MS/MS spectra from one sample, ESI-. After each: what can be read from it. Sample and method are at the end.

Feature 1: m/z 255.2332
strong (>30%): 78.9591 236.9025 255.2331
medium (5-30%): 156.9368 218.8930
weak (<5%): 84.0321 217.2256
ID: Tentative composition C16H31O2-. Some main peaks are unassigned, so the spectrum may be mixed. Retention time: 753 s. Collision energy 77.

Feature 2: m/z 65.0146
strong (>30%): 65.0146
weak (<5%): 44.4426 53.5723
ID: Tentative composition C3HN2-. A better scan would help confirm this. Retention time: 755 s. Collision energy 77.

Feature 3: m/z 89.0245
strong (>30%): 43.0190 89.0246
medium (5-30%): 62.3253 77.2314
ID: Ion formula C3H5O3-; adduct and structure open. A better scan would help confirm this. Estimated probability 0.98. Retention time: 755 s. Collision energy 77.
Annotated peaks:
- m/z 89.0246 precursor
- m/z 43.0190 C2H3O- (CH2O2 lost)

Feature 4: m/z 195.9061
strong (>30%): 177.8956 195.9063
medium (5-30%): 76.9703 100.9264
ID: Reads as inorganic or metal-containing ion. Estimated probability 0.80. Retention time: 755 s. Collision energy 77.

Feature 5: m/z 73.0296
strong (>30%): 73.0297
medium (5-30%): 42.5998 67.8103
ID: Ion formula C3H5O2-; adduct and structure open. A better scan would help confirm this. Retention time: 756 s. Collision energy 77.

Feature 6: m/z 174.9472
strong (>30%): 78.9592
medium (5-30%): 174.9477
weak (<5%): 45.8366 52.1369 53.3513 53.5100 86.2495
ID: Tentative composition CH4O6PS-. A better scan would help confirm this. Estimated probability 0.70. Retention time: 756 s. Collision energy 77.
Annotated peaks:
- m/z 174.9477 precursor
- m/z 78.9592 O3P- (CH4O3S lost)

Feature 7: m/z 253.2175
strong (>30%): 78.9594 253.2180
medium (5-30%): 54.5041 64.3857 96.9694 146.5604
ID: Ion formula C16H29O2-; adduct and structure open. A better scan would help confirm this. Retention time: 756 s. Collision energy 77.

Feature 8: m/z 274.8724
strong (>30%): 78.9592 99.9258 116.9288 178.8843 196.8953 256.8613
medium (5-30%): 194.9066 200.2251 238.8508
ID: Reads as inorganic or metal-containing ion. Estimated probability 0.80. Retention time: 756 s. Collision energy 77.

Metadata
Sample origin: Escherichia coli
Mass spectrometer: Thermo Orbitrap Exploris 240
Dose: 4x MIC
Time: 4 h
Material: bacterial cell pellet
Strain: clinical isolate
Dataset: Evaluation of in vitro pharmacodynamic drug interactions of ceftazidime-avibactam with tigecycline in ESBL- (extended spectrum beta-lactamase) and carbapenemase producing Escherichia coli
